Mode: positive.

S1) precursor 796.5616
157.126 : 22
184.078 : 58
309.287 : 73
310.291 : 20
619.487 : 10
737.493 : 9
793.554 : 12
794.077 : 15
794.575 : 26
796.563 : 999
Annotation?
Losses from the precursor: C3H9N to 737.493. No confident formula. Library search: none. RT = 11.5 min

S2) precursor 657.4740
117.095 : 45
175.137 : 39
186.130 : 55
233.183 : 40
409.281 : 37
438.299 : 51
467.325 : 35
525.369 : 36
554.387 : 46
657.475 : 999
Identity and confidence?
Best ion formula, uncertain: C33H69O12+. The call may need more than this one scan. RT = 11.7 min

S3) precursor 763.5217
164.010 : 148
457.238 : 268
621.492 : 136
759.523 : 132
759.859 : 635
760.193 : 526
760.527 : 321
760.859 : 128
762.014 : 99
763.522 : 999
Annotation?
Best ion formula, uncertain: C44H76O8P+. Another ion of the same compound would help confirm this. RT = 13.0 min

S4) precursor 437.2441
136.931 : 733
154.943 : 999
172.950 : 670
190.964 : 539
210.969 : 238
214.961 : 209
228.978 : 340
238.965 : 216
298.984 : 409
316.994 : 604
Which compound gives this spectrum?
No confident formula. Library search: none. RT = 13.2 min

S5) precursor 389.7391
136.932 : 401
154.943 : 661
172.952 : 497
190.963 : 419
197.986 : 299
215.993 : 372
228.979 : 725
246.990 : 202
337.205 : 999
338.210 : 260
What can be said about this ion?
Likely inorganic or metal-containing ion. RT = 13.3 min

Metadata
Source given for the study: food metagenome
Mass spectrometer: maXis
Method: dilution 1x
Material: soylent
Title: GFOP - subsets - Qemistree
Accession: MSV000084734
